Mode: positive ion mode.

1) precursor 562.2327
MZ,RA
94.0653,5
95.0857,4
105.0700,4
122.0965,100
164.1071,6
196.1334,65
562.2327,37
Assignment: Small ions: 164.1071 C10H14NO+, 122.0965 C8H12N+, 94.0653 C6H8N+. Tentative formulas, best first: C21H40NO16+ (97% of fragment height). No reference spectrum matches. RT = 488 s

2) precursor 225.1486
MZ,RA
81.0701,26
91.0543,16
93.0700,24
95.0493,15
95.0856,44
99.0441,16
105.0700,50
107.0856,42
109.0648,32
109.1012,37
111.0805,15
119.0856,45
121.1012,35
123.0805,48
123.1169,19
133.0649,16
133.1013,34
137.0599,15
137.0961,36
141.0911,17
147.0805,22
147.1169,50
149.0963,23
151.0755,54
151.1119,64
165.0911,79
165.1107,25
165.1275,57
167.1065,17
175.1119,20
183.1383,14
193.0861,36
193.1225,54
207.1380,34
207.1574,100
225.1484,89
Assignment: Ion C13H21O3+, likely [M+H]+ of C13H20O3; structure open. Estimated probability 0.77. RT = 489 s.
Assigned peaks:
- 225.1484 C13H21O3+ precursor
- 207.1380 C13H19O2+
- 193.1225 C12H17O2+
- 183.1383 C11H19O2+
- 175.1119 C12H15O+
- 167.1065 C10H15O2+
- 165.1275 C11H17O+
- 165.0911 C10H13O2+
- 151.1119 C10H15O+
- 151.0755 C9H11O2+
- 149.0963 C10H13O+
- 147.1169 C11H15+
- 147.0805 C10H11O+
- 141.0911 C8H13O2+
- 137.0961 C9H13O+
- 137.0599 C8H9O2+
- 133.1013 C10H13+
- 123.1169 C9H15+
- 123.0805 C8H11O+
- 121.1012 C9H13+
- 119.0856 C9H11+
- 111.0805 C7H11O+
- 109.1012 C8H13+
- 109.0648 C7H9O+
- 107.0856 C8H11+
- 105.0700 C8H9+
- 99.0441 C5H7O2+
- 95.0856 C7H11+
- 95.0493 C6H7O+
- 93.0700 C7H9+
- 91.0543 C7H7+
- 81.0701 C6H9+

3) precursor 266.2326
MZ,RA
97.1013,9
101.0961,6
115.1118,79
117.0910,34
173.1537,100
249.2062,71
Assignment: Likely Tri(propylene glycol) butyl ether, CCCCOCC(C)OCC(C)OCC(C)O (C13H28O4, [M+NH4]+). Estimated probability 0.70. RT = 494 s.
Assigned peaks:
- 249.2062 C13H29O4+
- 173.1537 C10H21O2+ from *C(C)COC(C)COCCCC
- 117.0910 C6H13O2+ from *CC(C)OCC(C)O
- 115.1118 C7H15O+ from *C(C)COCCCC
- 101.0961 C6H13O+
- 97.1013 C7H13+
Candidates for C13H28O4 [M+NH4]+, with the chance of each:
- Tri(propylene glycol) butyl ether, CCCCOCC(C)OCC(C)OCC(C)O, p=70%
- 3-[3-(3-butoxypropoxy)propoxy]propan-1-ol, CCCCOCCCOCCCOCCCO, p=8%
- none of these, p=22%

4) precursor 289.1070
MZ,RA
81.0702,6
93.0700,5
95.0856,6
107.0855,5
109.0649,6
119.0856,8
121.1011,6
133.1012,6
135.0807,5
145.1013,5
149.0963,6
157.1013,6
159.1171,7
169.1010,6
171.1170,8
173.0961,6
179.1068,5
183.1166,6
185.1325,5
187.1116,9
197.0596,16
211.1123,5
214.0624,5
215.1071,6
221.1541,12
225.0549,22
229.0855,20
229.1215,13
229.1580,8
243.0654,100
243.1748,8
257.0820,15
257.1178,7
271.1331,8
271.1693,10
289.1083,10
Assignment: Ion C16H17O5+, likely [M+H]+ of C16H16O5; structure open. Estimated probability 0.84. RT = 495 s.
Assigned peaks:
- 289.1083 C16H17O5+ precursor
- 243.0654 C14H11O4+
- 229.0855 C14H13O3+
- 225.0549 C14H9O3+
- 215.1071 C14H15O2+
- 211.1123 C15H15O+
- 197.0596 C13H9O2+
- 187.1116 C13H15O+
- 183.1166 C14H15+
- 173.0961 C12H13O+
- 171.1170 C13H15+
- 169.1010 C13H13+
- 159.1171 C12H15+
- 157.1013 C12H13+
- 149.0963 C10H13O+
- 145.1013 C11H13+
- 135.0807 C9H11O+
- 133.1012 C10H13+
- 121.1011 C9H13+
- 119.0856 C9H11+
- 109.0649 C7H9O+
- 107.0855 C8H11+
- 95.0856 C7H11+
- 93.0700 C7H9+
- 81.0702 C6H9+

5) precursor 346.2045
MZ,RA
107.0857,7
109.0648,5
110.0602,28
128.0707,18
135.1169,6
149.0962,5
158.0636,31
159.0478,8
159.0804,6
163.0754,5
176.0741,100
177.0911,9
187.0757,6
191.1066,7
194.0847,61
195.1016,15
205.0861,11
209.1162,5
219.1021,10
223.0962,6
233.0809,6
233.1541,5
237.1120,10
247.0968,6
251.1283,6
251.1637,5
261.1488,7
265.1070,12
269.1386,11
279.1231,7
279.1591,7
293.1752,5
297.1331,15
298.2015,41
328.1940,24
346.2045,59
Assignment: Ion formula probably C17H32NO4S+. Estimated probability 0.87. RT = 495 s.
Assigned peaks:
- 346.2045 C17H32NO4S+ precursor
- 328.1940 C17H30NO3S+
- 298.2015 C16H28NO4+
- 251.1637 C15H23O3+
- 233.1541 C15H21O2+
- 195.1016 C11H15O3+
- 194.0847 C7H16NO3S+
- 187.0757 C12H11O2+
- 177.0911 C11H13O2+
- 176.0741 C7H14NO2S+
- 163.0754 C10H11O2+
- 159.0804 C11H11O+
- 159.0478 C7H11O2S+
- 158.0636 C7H12NOS+
- 149.0962 C10H13O+
- 135.1169 C10H15+
- 128.0707 C6H10NO2+
- 110.0602 C6H8NO+
- 109.0648 C7H9O+
- 107.0857 C8H11+

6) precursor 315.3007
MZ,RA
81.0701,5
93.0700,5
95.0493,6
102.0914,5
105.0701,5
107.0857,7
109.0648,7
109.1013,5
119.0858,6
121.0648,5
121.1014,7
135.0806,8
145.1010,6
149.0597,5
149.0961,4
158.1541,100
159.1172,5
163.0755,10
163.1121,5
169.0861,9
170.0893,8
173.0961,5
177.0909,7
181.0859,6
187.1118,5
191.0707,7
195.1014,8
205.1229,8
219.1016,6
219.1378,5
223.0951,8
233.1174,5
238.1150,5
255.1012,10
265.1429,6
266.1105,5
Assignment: Ion formula probably C18H39N2O2+. Estimated probability 0.52. RT = 496 s.
Assigned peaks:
- 163.1121 C11H15O+
- 159.1172 C12H15+
- 158.1541 C9H20NO+
- 149.0961 C10H13O+
- 145.1010 C11H13+
- 135.0806 C9H11O+
- 121.1014 C9H13+
- 121.0648 C8H9O+
- 119.0858 C9H11+
- 109.1013 C8H13+
- 109.0648 C7H9O+
- 107.0857 C8H11+
- 105.0701 C8H9+
- 102.0914 C5H12NO+
- 95.0493 C6H7O+
- 93.0700 C7H9+
- 81.0701 C6H9+

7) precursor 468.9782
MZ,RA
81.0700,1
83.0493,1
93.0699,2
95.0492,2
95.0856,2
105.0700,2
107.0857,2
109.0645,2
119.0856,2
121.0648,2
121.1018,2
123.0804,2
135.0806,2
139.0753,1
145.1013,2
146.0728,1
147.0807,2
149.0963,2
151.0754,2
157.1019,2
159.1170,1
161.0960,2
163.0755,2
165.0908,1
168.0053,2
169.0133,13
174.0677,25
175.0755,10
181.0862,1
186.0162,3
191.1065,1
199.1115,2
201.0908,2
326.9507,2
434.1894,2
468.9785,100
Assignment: Small ions: 159.1170 C12H15+, 151.0754 C9H11O2+, 149.0963 C10H13O+, 145.1013 C11H13+, 135.0806 C9H11O+, 123.0804 C8H11O+, 121.0648 C8H9O+, 119.0856 C9H11+, 109.0645 C7H9O+, 107.0857 C8H11+, 105.0700 C8H9+, 95.0856 C7H11+, 95.0492 C6H7O+, 93.0699 C7H9+, 83.0493 C5H7O+, 81.0700 C6H9+. Formula: undetermined. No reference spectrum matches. RT = 497 s

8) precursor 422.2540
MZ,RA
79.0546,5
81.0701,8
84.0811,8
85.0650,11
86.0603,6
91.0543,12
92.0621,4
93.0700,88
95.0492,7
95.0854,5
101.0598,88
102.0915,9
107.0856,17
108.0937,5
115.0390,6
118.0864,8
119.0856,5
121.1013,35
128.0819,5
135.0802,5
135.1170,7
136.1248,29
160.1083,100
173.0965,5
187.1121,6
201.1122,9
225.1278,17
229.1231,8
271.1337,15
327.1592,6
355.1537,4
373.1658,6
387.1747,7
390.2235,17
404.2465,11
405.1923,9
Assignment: Ion formula probably C23H36NO6+. A better scan would help confirm this. Estimated probability 0.86. RT = 498 s.
Assigned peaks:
- 327.1592 C20H23O4+
- 229.1231 C15H17O2+
- 225.1278 C16H17O+
- 201.1122 C10H17O4+
- 187.1121 C13H15O+
- 173.0965 C12H13O+
- 135.1170 C10H15+
- 135.0802 C9H11O+
- 121.1013 C9H13+
- 119.0856 C9H11+
- 118.0864 C5H12NO2+
- 115.0390 C5H7O3+
- 107.0856 C8H11+
- 102.0915 C5H12NO+
- 101.0598 C5H9O2+
- 95.0854 C7H11+
- 95.0492 C6H7O+
- 93.0700 C7H9+
- 91.0543 C7H7+
- 86.0603 C4H8NO+
- 85.0650 C5H9O+
- 84.0811 C5H10N+
- 81.0701 C6H9+
- 79.0546 C6H7+

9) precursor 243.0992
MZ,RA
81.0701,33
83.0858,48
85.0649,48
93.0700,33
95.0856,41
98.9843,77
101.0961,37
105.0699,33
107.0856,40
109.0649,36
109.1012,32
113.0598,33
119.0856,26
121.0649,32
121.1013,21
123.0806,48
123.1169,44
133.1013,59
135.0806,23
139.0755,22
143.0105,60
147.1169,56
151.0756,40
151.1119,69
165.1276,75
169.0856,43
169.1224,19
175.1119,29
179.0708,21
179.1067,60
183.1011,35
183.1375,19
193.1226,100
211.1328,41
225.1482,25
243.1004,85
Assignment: Small ions: 151.1119 C10H15O+, 151.0756 C9H11O2+, 147.1169 C11H15+, 139.0755 C8H11O2+, 135.0806 C9H11O+, 133.1013 C10H13+, 123.1169 C9H15+, 123.0806 C8H11O+, 121.1013 C9H13+, 121.0649 C8H9O+, 119.0856 C9H11+, 113.0598 C6H9O2+, 109.1012 C8H13+, 109.0649 C7H9O+, 107.0856 C8H11+, 105.0699 C8H9+, 101.0961 C6H13O+, 95.0856 C7H11+, 93.0700 C7H9+, 85.0649 C5H9O+, 83.0858 C6H11+, 81.0701 C6H9+. Formula: undetermined. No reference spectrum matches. RT = 500 s

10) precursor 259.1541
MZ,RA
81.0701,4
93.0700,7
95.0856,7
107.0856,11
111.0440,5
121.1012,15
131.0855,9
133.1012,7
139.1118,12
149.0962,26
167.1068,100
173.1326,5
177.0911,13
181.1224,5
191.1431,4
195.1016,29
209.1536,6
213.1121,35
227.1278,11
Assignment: [M+H]+ of C13H22O5; a weak lead is dimethyl 4-oxoundecanedioate, COC(=O)CCCCCCC(=O)CCC(=O)OC or something close to it. Estimated probability 0.51. RT = 501 s.
Assigned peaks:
- 227.1278 C12H19O4+
- 213.1121 C11H17O4+
- 195.1016 C11H15O3+
- 181.1224 C11H17O2+
- 177.0911 C11H13O2+
- 167.1068 C10H15O2+
- 149.0962 C10H13O+
- 139.1118 C9H15O+
- 133.1012 C10H13+
- 131.0855 C10H11+
- 121.1012 C9H13+
- 111.0440 C6H7O2+
- 107.0856 C8H11+
- 95.0856 C7H11+
- 93.0700 C7H9+
- 81.0701 C6H9+
Candidates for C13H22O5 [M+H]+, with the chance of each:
- dimethyl 4-oxoundecanedioate, COC(=O)CCCCCCC(=O)CCC(=O)OC, p=14%
- none of these, p=86%

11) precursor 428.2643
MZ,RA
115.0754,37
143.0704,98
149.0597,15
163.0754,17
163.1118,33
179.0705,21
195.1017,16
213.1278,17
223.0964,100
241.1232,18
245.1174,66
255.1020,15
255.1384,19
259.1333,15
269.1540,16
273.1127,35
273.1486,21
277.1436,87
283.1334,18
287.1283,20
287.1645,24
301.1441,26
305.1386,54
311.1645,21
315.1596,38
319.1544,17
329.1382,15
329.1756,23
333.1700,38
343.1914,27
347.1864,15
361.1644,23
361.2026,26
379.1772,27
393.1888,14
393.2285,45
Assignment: Ion C22H38NO7+, likely [M+NH4]+ of C22H34O7; structure open. Estimated probability 0.72. RT = 503 s.
Assigned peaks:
- 393.2285 C22H33O6+
- 347.1864 C20H27O5+
- 343.1914 C21H27O4+
- 333.1700 C19H25O5+
- 329.1756 C20H25O4+
- 315.1596 C19H23O4+
- 311.1645 C20H23O3+
- 223.0964 C12H15O4+
- 213.1278 C15H17O+
- 195.1017 C11H15O3+
- 179.0705 C10H11O3+
- 163.1118 C11H15O+
- 163.0754 C10H11O2+
- 149.0597 C9H9O2+
- 143.0704 C7H11O3+
- 115.0754 C6H11O2+

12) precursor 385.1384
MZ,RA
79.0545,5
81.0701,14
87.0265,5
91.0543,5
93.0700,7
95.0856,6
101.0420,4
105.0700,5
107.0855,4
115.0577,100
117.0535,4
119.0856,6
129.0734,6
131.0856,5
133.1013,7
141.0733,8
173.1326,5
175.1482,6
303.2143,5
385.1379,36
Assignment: Small ions: 133.1013 C10H13+, 131.0856 C10H11+, 119.0856 C9H11+, 95.0856 C7H11+, 93.0700 C7H9+, 81.0701 C6H9+, 79.0545 C6H7+. Tentative formulas, best first: C22H26O2PS+ (92% of fragment height). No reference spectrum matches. RT = 505 s

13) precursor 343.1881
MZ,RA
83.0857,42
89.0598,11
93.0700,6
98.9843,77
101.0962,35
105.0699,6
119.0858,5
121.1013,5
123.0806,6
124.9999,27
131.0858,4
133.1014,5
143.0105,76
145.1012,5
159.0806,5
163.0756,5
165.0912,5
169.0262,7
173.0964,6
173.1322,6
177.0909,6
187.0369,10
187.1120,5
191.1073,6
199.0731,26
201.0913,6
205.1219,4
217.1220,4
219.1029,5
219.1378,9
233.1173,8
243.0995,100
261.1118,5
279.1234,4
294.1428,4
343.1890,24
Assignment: Tentatively bis(2-butoxyethyl) 2-hydroxyethyl phosphate, CCCCOCCOP(=O)(OCCO)OCCOCCCC (C14H31O7P, [M+H]+). Class: Organic phosphoric acids and derivatives. Estimated probability 0.61. RT = 505 s.
Assigned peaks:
- 343.1890 C14H32O7P+ precursor
- 243.0995 C8H20O6P+
- 205.1219 C13H17O2+
- 199.0731 C6H16O5P+
- 191.1073 C12H15O2+
- 187.1120 C13H15O+
- 187.0369 C4H12O6P+
- 177.0909 C11H13O2+
- 173.1322 C13H17+
- 173.0964 C12H13O+
- 169.0262 C4H10O5P+
- 165.0912 C10H13O2+
- 163.0756 C10H11O2+
- 159.0806 C11H11O+
- 145.1012 C11H13+
- 143.0105 C2H8O5P+
- 133.1014 C10H13+
- 131.0858 C10H11+
- 124.9999 C2H6O4P+
- 123.0806 C8H11O+
- 121.1013 C9H13+
- 119.0858 C9H11+
- 105.0699 C8H9+
- 101.0962 C6H13O+
- 98.9843 H4O4P+
- 93.0700 C7H9+
- 89.0598 C4H9O2+
- 83.0857 C6H11+
Candidates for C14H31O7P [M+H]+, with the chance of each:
- bis(2-butoxyethyl) 2-hydroxyethyl phosphate, CCCCOCCOP(=O)(OCCO)OCCOCCCC, p=61%
- CCCCOCCOCCOP(=O)(O)OCCOCCCC (in silico), p=5%
- none of these, p=34%

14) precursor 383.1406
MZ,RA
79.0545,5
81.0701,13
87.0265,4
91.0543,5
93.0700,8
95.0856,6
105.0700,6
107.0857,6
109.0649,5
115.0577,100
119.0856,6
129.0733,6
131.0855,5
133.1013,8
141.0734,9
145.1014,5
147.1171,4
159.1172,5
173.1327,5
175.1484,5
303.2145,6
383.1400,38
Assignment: Small ions: 173.1327 C13H17+, 133.1013 C10H13+, 119.0856 C9H11+, 109.0649 C7H9O+, 107.0857 C8H11+, 105.0700 C8H9+, 95.0856 C7H11+, 93.0700 C7H9+, 91.0543 C7H7+, 81.0701 C6H9+, 79.0545 C6H7+. Formula: undetermined. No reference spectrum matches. RT = 507 s

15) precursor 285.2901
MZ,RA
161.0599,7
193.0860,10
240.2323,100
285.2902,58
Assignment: [M+H]+ of C17H36N2O; probably N-[3-(Dimethylamino)propyl]dodecanamide, CCCCCCCCCCCC(=O)NCCCN(C)C or a near isomer. Estimated probability 0.76. RT = 509 s.
Assigned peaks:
- 285.2902 C17H37N2O+ precursor
- 240.2323 C15H30NO+
Candidates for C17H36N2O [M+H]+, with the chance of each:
- N-[3-(Dimethylamino)propyl]dodecanamide, CCCCCCCCCCCC(=O)NCCCN(C)C, p=16%
- none of these, p=84%

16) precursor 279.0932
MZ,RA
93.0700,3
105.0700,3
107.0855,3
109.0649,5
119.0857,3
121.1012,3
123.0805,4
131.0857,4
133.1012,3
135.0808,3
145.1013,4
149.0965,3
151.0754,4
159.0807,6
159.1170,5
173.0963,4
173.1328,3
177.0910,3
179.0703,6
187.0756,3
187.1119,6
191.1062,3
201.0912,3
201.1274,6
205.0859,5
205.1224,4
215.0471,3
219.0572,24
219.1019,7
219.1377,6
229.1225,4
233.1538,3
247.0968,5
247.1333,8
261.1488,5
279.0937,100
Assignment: Ion formula probably C18H16OP+. A better scan would help confirm this. RT = 511 s

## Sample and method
Instrument: Q Exactive
Material: DOM standard
Run type: standard
Study: Moorea2021 Diel PearlJam Recharge
